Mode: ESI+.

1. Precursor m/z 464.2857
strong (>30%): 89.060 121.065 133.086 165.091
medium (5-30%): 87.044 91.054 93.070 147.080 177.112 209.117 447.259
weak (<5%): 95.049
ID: [M+NH4]+ of C22H38O9; best candidate, uncertain: OCCOCCOCCOCCOCCOCCOCCOCCOc1ccccc1. Confidence 0.68. Elutes at 411 s.
Possible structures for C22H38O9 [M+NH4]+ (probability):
  OCCOCCOCCOCCOCCOCCOCCOCCOc1ccccc1: 68%
  something else: 32%

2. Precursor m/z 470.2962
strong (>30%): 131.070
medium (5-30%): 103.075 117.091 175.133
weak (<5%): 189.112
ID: C21H44NO10+; most likely C21H40O10 as [M+NH4]+. No structure assigned. Confidence 0.71. Elutes at 424 s.

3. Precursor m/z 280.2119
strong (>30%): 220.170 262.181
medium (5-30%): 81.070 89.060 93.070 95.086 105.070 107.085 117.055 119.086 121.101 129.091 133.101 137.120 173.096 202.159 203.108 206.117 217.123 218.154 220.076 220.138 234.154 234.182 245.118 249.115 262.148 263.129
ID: The ion is C13H30NO5+. A better scan would help confirm this. Some main peaks are unassigned, so the spectrum may be mixed. Elutes at 421 s.

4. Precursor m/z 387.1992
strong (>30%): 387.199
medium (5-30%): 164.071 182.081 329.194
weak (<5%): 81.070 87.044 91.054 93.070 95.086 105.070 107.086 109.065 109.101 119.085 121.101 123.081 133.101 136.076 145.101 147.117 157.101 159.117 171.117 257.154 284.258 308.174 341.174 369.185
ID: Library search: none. No confident formula. Low-mass fragments fit 121.101 C9H13+, 107.086 C8H11+, 95.086 C7H11+, 91.054 C7H7+, 81.070 C6H9+. Commonly read as 91.054 (benzyl or tropylium), though other structures fit. Elutes at 419 s.

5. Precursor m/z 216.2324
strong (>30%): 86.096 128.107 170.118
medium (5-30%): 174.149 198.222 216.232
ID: C13H30NO+; most likely C13H29NO as [M+H]+. No structure assigned. Some main peaks are unassigned, so the spectrum may be mixed. Elutes at 415 s.

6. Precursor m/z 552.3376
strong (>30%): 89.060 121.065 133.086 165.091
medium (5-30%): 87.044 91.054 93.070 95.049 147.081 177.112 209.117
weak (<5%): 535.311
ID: [M+NH4]+ of C26H46O11, probably OCCOCCOCCOCCOCCOCCOCCOCCOCCOCCOc1ccccc1. Confidence 0.74. Elutes at 423 s.
Possible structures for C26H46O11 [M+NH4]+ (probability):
  OCCOCCOCCOCCOCCOCCOCCOCCOCCOCCOc1ccccc1: 74%
  something else: 26%

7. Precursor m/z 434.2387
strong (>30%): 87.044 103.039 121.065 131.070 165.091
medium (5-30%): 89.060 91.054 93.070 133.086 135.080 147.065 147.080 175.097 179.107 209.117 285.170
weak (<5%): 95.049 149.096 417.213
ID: [M+NH4]+ of C20H32O9; best candidate, uncertain: O=C(O)COCCOCCOCCOCCOCCOCCOc1ccccc1. Confidence 0.53. Elutes at 413 s.
Possible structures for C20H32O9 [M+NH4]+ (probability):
  O=C(O)COCCOCCOCCOCCOCCOCCOc1ccccc1: 53%
  something else: 47%

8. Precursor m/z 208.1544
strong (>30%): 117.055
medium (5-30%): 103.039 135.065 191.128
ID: C9H22NO4+; most likely C9H18O4 as [M+NH4]+. No structure assigned. Some main peaks are unassigned, so the spectrum may be mixed. Elutes at 413 s.

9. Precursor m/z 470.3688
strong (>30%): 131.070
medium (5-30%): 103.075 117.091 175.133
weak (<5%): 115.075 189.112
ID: C23H52NO8+; most likely C23H48O8 as [M+NH4]+. No structure assigned. A better scan would help confirm this. Confidence 0.80. Elutes at 424 s.
Possible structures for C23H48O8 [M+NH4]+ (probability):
  CCOC(C)COC(C)COC(C)COC(C)COC(C)COC(C)COC(C)CO: 17%
  CCOCC(C)OCC(C)OCC(C)OCC(C)OCC(C)OCC(C)OCC(C)O: 16%
  something else: 67%

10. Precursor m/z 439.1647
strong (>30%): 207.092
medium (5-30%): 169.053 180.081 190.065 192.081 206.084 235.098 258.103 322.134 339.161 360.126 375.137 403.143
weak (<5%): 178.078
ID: [M+H]+ of C22H23ClN6O2; a weak lead is CC(O)CCc1nc(Cl)c(CO)n1Cc1ccc(-c2ccccc2-c2nn[nH]n2)cc1 or something close to it. Confidence 0.52. Elutes at 418 s.
Possible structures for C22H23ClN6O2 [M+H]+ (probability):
  CC(O)CCc1nc(Cl)c(CO)n1Cc1ccc(-c2ccccc2-c2nn[nH]n2)cc1: 23%
  CCCC(O)c1nc(Cl)c(CO)n1Cc1ccc(-c2ccccc2-c2nn[nH]n2)cc1: 6%
  something else: 71%

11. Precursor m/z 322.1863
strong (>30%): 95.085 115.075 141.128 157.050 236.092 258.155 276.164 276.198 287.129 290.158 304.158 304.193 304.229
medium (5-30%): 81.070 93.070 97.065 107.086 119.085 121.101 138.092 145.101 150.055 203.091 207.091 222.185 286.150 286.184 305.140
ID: The ion is C14H28NO7+. A better scan would help confirm this. Confidence 0.91. Elutes at 409 s.

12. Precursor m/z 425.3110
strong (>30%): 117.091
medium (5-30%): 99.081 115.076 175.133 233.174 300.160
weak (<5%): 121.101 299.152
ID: [M+H]+ of C21H44O8; best candidate, uncertain: PPG (7), CC(O)COC(C)COC(C)COC(C)COC(C)COC(C)COC(C)CO. Confidence 0.63. Elutes at 413 s.
Possible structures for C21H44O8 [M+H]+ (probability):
  PPG (7), CC(O)COC(C)COC(C)COC(C)COC(C)COC(C)COC(C)CO: 63%
  something else: 37%

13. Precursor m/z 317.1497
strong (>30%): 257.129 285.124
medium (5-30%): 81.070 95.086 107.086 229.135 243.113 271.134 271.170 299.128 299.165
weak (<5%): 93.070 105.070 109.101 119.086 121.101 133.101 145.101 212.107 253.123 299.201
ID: C17H21N2O4+; most likely C17H20N2O4 as [M+H]+. No structure assigned. Confidence 0.82. Elutes at 422 s.

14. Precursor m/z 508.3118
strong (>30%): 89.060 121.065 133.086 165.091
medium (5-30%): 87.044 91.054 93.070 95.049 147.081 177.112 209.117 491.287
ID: [M+NH4]+ of C24H42O10, probably OCCOCCOCCOCCOCCOCCOCCOCCOCCOc1ccccc1. Confidence 0.76. Elutes at 417 s.
Possible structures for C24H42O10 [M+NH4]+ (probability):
  OCCOCCOCCOCCOCCOCCOCCOCCOCCOc1ccccc1: 76%
  something else: 24%

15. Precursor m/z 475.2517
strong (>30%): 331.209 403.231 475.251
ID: C21H40NaO10+; most likely C21H40O10 as [M+Na]+. No structure assigned. Confidence 0.84. Elutes at 427 s.

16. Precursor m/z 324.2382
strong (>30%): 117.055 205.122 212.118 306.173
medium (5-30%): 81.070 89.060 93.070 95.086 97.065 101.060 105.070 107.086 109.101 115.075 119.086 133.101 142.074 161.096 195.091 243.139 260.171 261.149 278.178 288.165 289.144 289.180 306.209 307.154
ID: The ion is C15H34NO6+. A better scan would help confirm this. Some main peaks are unassigned, so the spectrum may be mixed. Elutes at 428 s.

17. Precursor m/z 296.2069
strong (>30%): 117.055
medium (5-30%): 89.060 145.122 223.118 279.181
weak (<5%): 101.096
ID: [M+NH4]+ of C13H26O6; best candidate, uncertain: methyl 2-[2-[2-(2-butoxyethoxy)ethoxy]ethoxy]acetate, CCCCOCCOCCOCCOCC(=O)OC. Confidence 0.66. Elutes at 428 s.
Possible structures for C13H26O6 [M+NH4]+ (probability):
  methyl 2-[2-[2-(2-butoxyethoxy)ethoxy]ethoxy]acetate, CCCCOCCOCCOCCOCC(=O)OC: 66%
  something else: 34%

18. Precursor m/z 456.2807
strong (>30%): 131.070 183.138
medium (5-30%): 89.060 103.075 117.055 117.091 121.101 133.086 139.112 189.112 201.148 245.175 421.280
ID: C20H42NO10+; most likely C20H38O10 as [M+NH4]+. No structure assigned. Confidence 0.76. Elutes at 410 s.

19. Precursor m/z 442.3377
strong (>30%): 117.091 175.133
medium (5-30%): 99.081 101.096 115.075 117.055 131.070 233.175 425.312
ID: [M+NH4]+ of C21H44O8; best candidate, uncertain: PPG (7), CC(O)COC(C)COC(C)COC(C)COC(C)COC(C)COC(C)CO. Confidence 0.67. Elutes at 412 s.
Possible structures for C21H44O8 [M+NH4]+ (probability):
  PPG (7), CC(O)COC(C)COC(C)COC(C)COC(C)COC(C)COC(C)CO: 67%
  CC(O)COCC(C)OCC(C)OCC(C)OCC(C)OCC(C)OCC(C)O: 4%
  something else: 29%

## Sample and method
Source given for the study: environmental samples
Instrument: Q Exactive
This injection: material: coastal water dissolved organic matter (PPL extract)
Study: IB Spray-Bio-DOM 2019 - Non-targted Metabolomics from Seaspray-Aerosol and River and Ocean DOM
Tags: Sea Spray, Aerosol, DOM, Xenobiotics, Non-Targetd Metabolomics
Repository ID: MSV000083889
